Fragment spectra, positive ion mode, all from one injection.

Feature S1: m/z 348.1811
91.0541:82[C7H7+] 93.0730:65 105.0698:321[C8H9+] 107.0493:404[C7H7O+] 121.0647:140[C8H9O+] 133.0652:999[C9H9O+] 145.0664:153[C10H9O+] 147.0820:55[C10H11O+] 159.0839:47 163.0760:248[C10H11O2+] 181.0887:150 207.1027:65[C12H15O3+]
C19H26NO5+; most likely C19H22O5 as [M+NH4]+. No structure assigned. Confidence 0.75. Elutes at 11.0 min.
Possible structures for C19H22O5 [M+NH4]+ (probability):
  OCC(O)COc1ccc(Cc2ccc(OCC3CO3)cc2)cc1: 18%
  OCC(O)COc1ccccc1Cc1ccccc1OCC1CO1: 6%
  OCC(O)COc1ccccc1Cc1ccc(OCC2CO2)cc1: 5%
  not listed: 71%

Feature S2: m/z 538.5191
147.0657:52 242.2452:80 250.2547:122[C17H32N+] 264.2695:487[C18H34N+] 265.2795:56 266.2893:84 278.2848:999[C19H36N+] 281.0505:159 282.0478:43 282.2757:137 283.0480:188 296.2966:267[C19H38NO+] 502.4993:193[C34H64NO+ (2 H2O lost)] 520.4741:59 520.5029:797 520.5456:59 538.5128:201 538.5251:140[precursor]
Tentatively the lipid Cer 34:1;O2 (C34H67NO3, [M+H]+). Confidence 0.58. Elutes at 11.1 min.

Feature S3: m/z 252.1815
45.0349:230[C2H5O+] 57.0728:165 73.0287:999[C3H5O2+] 89.0587:301[C4H9O2+] 101.0967:127[C6H13O+] 133.0847:78 151.0906:41 151.0979:93[C6H15O4+]
[M+NH4]+ of C11H22O5; best candidate, uncertain: 2-[2-(2-butoxyethoxy)ethoxy]ethyl formate, CCCCOCCOCCOCCOC=O. Confidence 0.53. Elutes at 11.0 min.
Possible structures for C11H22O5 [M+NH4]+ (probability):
  2-[2-(2-butoxyethoxy)ethoxy]ethyl formate, CCCCOCCOCCOCCOC=O: 53%
  not listed: 47%

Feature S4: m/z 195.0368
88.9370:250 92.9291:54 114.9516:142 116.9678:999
Likely inorganic or metal-containing ion. Confidence 0.80. Elutes at 11.0 min.

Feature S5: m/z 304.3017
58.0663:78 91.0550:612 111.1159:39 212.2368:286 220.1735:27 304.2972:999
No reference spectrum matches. Formula candidates: C21H38N+ 0.71. Assuming C21H38N+: fragment formulas: 212.2368 C14H30N+, 111.1159 C8H15+, 91.0550 C7H7+, 58.0663 C3H8N+. Elutes at 11.0 min.

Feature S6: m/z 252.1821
45.0372:352 55.0563:114 57.0690:47[C4H9+] 73.0290:999[C3H5O2+] 89.0605:232[C4H9O2+] 101.0998:155 133.0835:71 151.0929:57
Best ion formula, uncertain: C11H26NO5+. This ion alone may not settle the call. Confidence 0.83. Elutes at 11.0 min.

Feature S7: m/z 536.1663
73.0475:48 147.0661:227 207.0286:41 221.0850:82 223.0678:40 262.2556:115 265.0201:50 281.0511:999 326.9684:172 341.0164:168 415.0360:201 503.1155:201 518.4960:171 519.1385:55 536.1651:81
Likely siloxane background ion. Confidence 0.95. Elutes at 11.0 min.

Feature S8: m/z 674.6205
105.0692:46[C8H9+] 356.3133:42 358.3081:514 375.3362:313[C24H43N2O+] 384.3285:225 401.3552:107[C26H45N2O+] 589.4996:54 606.5101:55 639.5740:999 639.6117:228 657.4896:72 657.5905:379[C42H77N2O3+ (NH3 lost)]
Best ion formula, uncertain: C42H80N3O3+. This ion alone may not settle the call. Confidence 0.76. Elutes at 11.0 min.

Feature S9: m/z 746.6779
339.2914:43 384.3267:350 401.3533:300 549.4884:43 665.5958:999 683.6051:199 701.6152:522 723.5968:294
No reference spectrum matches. Formula candidates: C46H88N3O4+ 0.14. Elutes at 11.1 min.

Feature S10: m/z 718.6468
355.2985:48 384.3272:393[C26H42NO+] 401.3529:356[C26H45N2O+] 665.5983:999[C44H77N2O2+ (2 H2O + NH3 lost)] 683.6042:220[C44H79N2O3+ (H2O + NH3 lost)] 701.6208:406[C44H81N2O4+ (NH3 lost)] 707.6086:88
C44H84N3O4+; most likely C44H80N2O4 as [M+NH4]+. No structure assigned. Confidence 0.72. Elutes at 11.0 min.
Possible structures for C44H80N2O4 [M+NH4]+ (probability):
  CCCCCCC(O)CCCCCCCCCCC(=O)NCc1cccc(CNC(=O)CCCCCCCCCCC(O)CCCCCC)c1: 30%
  CCCCCCC(O)CCCCCCCCCCC(=O)NCc1ccc(CNC(=O)CCCCCCCCCCC(O)CCCCCC)cc1: 8%
  not listed: 62%

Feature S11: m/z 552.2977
105.0693:236[C8H9+] 107.0501:679[C7H7O+] 121.0650:264[C8H9O+] 133.0643:554[C9H9O+] 145.0664:431[C10H9O+] 147.0813:312[C10H11O+] 159.0832:187 163.0746:999[C10H11O2+] 177.0917:184[C11H13O2+] 189.0898:177[C12H13O2+] 193.0889:141 195.0817:161[C14H11O+] 267.1684:150 277.1245:168[C19H17O2+] 280.2595:193 325.1455:199[C20H21O4+] 552.2944:151[precursor] 552.3047:259
Best ion formula, uncertain: C32H42NO7+. Confidence 0.80. Elutes at 11.0 min.

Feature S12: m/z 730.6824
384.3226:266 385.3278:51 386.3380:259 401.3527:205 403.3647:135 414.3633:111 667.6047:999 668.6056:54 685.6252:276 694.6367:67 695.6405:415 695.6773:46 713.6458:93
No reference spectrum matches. Formula candidates: C46H88N3O3+ 0.37. Mass differences fit C2H7N to 685.6252. Elutes at 11.0 min.

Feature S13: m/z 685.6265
105.0710:59[C8H9+] 355.3053:45 384.3278:285[C26H42NO+] 386.3441:496[C26H44NO+] 401.3535:225[C26H45N2O+] 403.3699:203[C26H47N2O+] 667.6171:999[C44H79N2O2+ (H2O lost)] 685.6307:172[precursor]
C44H81N2O3+; most likely C44H80N2O3 as [M+H]+. No structure assigned. Confidence 0.88. Elutes at 11.0 min.
Possible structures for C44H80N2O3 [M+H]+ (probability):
  CCCCCCCCCCCCCCCCCC(=O)NCc1cccc(CNC(=O)CCCCCCCCCCC(O)CCCCCC)c1: 12%
  CCCCCCCCCCCCCCCCCC(=O)NCc1cccc(CNC(=O)CCCCCCCCCCCCCCCCCO)c1 (in silico): 3%
  not listed: 85%

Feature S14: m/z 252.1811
45.0355:242 55.0564:77 57.0754:108 73.0282:999[C3H5O2+] 83.0885:59 89.0599:304[C4H9O2+] 101.0952:91[C6H13O+] 133.0869:157[C6H13O3+] 145.1224:62[C8H17O2+] 151.0949:64 207.1584:75[C10H23O4+ (CH3NO lost)]
[M+NH4]+ of C11H22O5; best candidate, uncertain: 2-[2-(2-butoxyethoxy)ethoxy]ethyl formate, CCCCOCCOCCOCCOC=O. Confidence 0.53. Elutes at 11.1 min.
Possible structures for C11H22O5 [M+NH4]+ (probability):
  2-[2-(2-butoxyethoxy)ethoxy]ethyl formate, CCCCOCCOCCOCCOC=O: 53%
  not listed: 47%

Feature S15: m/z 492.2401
91.0562:56 105.0714:212[C8H9+] 107.0502:237[C7H7O+] 121.0655:143[C8H9O+] 131.0861:96[C10H11+] 133.0657:362[C9H9O+] 145.0664:267[C10H9O+] 147.0805:67[C10H11O+] 159.0839:118 163.0757:486[C10H11O2+] 177.0909:72[C11H13O2+] 189.0924:124[C12H13O2+] 249.0959:56 251.1105:83 307.1297:55 325.1458:97[C20H21O4+] 339.1577:68[C21H23O4+] 492.2396:999[precursor]
C29H34NO6+; most likely C29H30O6 as [M+NH4]+. No structure assigned. Confidence 0.95. Elutes at 11.0 min.
Possible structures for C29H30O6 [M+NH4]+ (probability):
  c1ccc(OCC2CO2)c(Cc2cccc(Cc3ccccc3OCC3CO3)c2OCC2CO2)c1: 9%
  CC(c1ccc(OCC2CO2)cc1)(c1ccc(OCC2CO2)cc1)c1ccc(OCC2CO2)cc1: 6%
  c1cc(OCC2CO2)ccc1Cc1ccc(Cc2ccc(OCC3CO3)cc2)c(OCC2CO2)c1: 4%
  not listed: 81%

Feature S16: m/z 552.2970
107.0501:426[C7H7O+] 121.0647:222[C8H9O+] 133.0661:711[C9H9O+] 135.0819:178[C9H11O+] 145.0660:341[C10H9O+] 147.0842:267 159.0800:134[C11H11O+] 163.0764:999[C10H11O2+] 177.0920:204[C11H13O2+] 189.0891:237 193.0840:194 195.0937:121 223.1319:229[C13H19O3+] 239.1192:119 280.2634:121[C18H34NO+] 325.1422:138[C20H21O4+] 534.4977:156 552.2943:610[precursor]
Best ion formula, uncertain: C32H42NO7+. This scan alone may not settle the call. Confidence 0.79. Elutes at 11.0 min.

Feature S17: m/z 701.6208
355.3008:71[C25H39O+] 384.3262:495[C26H42NO+] 401.3527:448[C26H45N2O+] 665.5962:999[C44H77N2O2+ (2 H2O lost)] 666.6020:55 683.6108:233[C44H79N2O3+ (H2O lost)] 701.6167:381[precursor]
Tentatively CCCCCCC(O)CCCCCCCCCCC(=O)NCc1cccc(CNC(=O)CCCCCCCCCCC(O)CCCCCC)c1 or a related isomer (C44H80N2O4, [M+H]+). Likely class: Fatty Acyls. Confidence 0.55. Elutes at 11.0 min.
Possible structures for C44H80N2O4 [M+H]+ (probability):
  CCCCCCC(O)CCCCCCCCCCC(=O)NCc1cccc(CNC(=O)CCCCCCCCCCC(O)CCCCCC)c1: 55%
  CCCCCCC(O)CCCCCCCCCCC(=O)NCc1ccc(CNC(=O)CCCCCCCCCCC(O)CCCCCC)cc1: 5%
  not listed: 40%

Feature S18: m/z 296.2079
45.0366:260 45.0422:178 46.0683:52 57.0734:216 73.0309:999 87.0456:80[C4H7O2+] 89.0614:901[C4H9O2+] 101.0971:190[C6H13O+] 102.1285:58 117.0914:41[C6H13O2+] 133.0863:317[C6H13O3+] 145.1215:149[C8H17O2+] 161.0836:97 177.1129:240[C8H17O4+] 195.1231:264[C8H19O5+] 251.1863:525[C12H27O5+ (CH3NO lost)]
C13H30NO6+; most likely C13H26O6 as [M+NH4]+. No structure assigned. Confidence 0.91. Elutes at 11.0 min.
Possible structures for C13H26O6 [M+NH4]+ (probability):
  CCCCOCCOCCOCCOCCOC=O (in silico): 22%
  not listed: 78%

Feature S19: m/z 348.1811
77.0386:74[C6H5+] 79.0541:43[C6H7+] 91.0523:84 93.0704:77[C7H9+] 105.0702:342[C8H9+] 107.0484:459[C7H7O+] 117.0731:67 121.0643:140[C8H9O+] 131.0541:97 133.0655:999[C9H9O+] 145.0637:150 147.0841:118 163.0771:264[C10H11O2+] 181.0813:326 207.1031:114[C12H15O3+] 219.1031:52[C13H15O3+]
C19H26NO5+; most likely C19H22O5 as [M+NH4]+. No structure assigned. Confidence 0.74. Elutes at 11.1 min.
Possible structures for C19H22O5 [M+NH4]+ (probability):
  OCC(O)COc1ccc(Cc2ccc(OCC3CO3)cc2)cc1: 18%
  OCC(O)COc1ccccc1Cc1ccccc1OCC1CO1: 6%
  OCC(O)COc1ccccc1Cc1ccc(OCC2CO2)cc1: 5%
  not listed: 71%

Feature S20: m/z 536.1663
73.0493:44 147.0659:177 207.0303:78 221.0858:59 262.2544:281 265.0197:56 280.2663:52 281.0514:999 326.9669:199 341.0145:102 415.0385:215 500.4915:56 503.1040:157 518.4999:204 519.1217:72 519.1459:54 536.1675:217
Likely siloxane background ion. Confidence 0.95. Elutes at 11.0 min.

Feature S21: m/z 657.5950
105.0708:43[C8H9+] 131.0878:43 355.2906:52 358.3050:415 375.3469:111 384.3261:236[C26H42NO+] 401.3525:253[C26H45N2O+] 588.4992:76 589.4936:296 639.5792:999[C42H75N2O2+ (H2O lost)] 657.5864:97
C42H77N2O3+; most likely C42H76N2O3 as [M+H]+. No structure assigned. Confidence 0.81. Elutes at 10.9 min.

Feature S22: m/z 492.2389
105.0694:209[C8H9+] 107.0495:269[C7H7O+] 121.0632:137 131.0842:76 133.0641:386[C9H9O+] 145.0647:308[C10H9O+] 147.0818:103[C10H11O+] 159.0809:202[C11H11O+] 163.0748:520[C10H11O2+] 171.0789:79 177.0909:80[C11H13O2+] 189.0903:173[C12H13O2+] 207.1028:75[C12H15O3+] 277.1194:89 325.1459:148[C20H21O4+] 351.1539:71 457.2039:88[C29H29O5+ (H2O + NH3 lost)] 492.2355:999[precursor]
C29H34NO6+; most likely C29H30O6 as [M+NH4]+. No structure assigned. Confidence 0.95. Elutes at 11.1 min.
Possible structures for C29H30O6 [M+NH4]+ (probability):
  c1ccc(OCC2CO2)c(Cc2cccc(Cc3ccccc3OCC3CO3)c2OCC2CO2)c1: 9%
  CC(c1ccc(OCC2CO2)cc1)(c1ccc(OCC2CO2)cc1)c1ccc(OCC2CO2)cc1: 6%
  c1cc(OCC2CO2)ccc1Cc1ccc(Cc2ccc(OCC3CO3)cc2)c(OCC2CO2)c1: 4%
  not listed: 81%

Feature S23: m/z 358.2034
46.0672:732 80.0489:999[C5H6N+] 89.0589:73 165.0695:199[C13H9+] 191.1022:54 341.0919:393 358.2054:293[precursor]
Best ion formula, uncertain: C21H28NO4+. Confidence 0.52. Elutes at 11.0 min.
Possible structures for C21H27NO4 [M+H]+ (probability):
  CCCC(CC(=O)CC(=O)CCc1ccc(O)c(OC)c1)c1cc[nH]c1: 11%
  not listed: 89%

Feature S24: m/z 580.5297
137.1295:57 259.2396:98 259.2600:59 264.2761:129 272.2513:80 273.2544:81 276.2719:999[C19H34N+] 278.2874:214[C19H36N+] 286.2787:217 290.2822:145 294.2780:62[C19H36NO+] 338.2711:90[C20H36NO3+] 532.5061:113[C35H66NO2+ (CH4O2 lost)] 544.5063:710[C36H66NO2+ (2 H2O lost)] 562.5038:287 562.5283:778 562.5646:58 563.5781:58
Best ion formula, uncertain: C36H70NO4+. This scan alone may not settle the call. Confidence 0.88. Elutes at 11.1 min.

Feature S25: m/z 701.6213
355.3009:67[C25H39O+] 384.3270:469[C26H42NO+] 401.3529:359[C26H45N2O+] 665.5983:999[C44H77N2O2+ (2 H2O lost)] 666.5923:58 683.6072:214[C44H79N2O3+ (H2O lost)] 701.6177:323[precursor]
Tentatively CCCCCCC(O)CCCCCCCCCCC(=O)NCc1cccc(CNC(=O)CCCCCCCCCCC(O)CCCCCC)c1 or a related isomer (C44H80N2O4, [M+H]+). Confidence 0.55. Elutes at 11.0 min.
Possible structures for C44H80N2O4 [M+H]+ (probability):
  CCCCCCC(O)CCCCCCCCCCC(=O)NCc1cccc(CNC(=O)CCCCCCCCCCC(O)CCCCCC)c1: 55%
  CCCCCCC(O)CCCCCCCCCCC(=O)NCc1ccc(CNC(=O)CCCCCCCCCCC(O)CCCCCC)cc1: 5%
  not listed: 40%

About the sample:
Source given for the study: unidentified soil organisms
MS platform: TripleTOF 5600
Study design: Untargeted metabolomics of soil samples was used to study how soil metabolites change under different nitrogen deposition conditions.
This injection: material: soil; method: positive mode, TripleTOF 5600
Study: Nitrogen deposition soil samples
Tags: untargeted soil metabolomics
Repository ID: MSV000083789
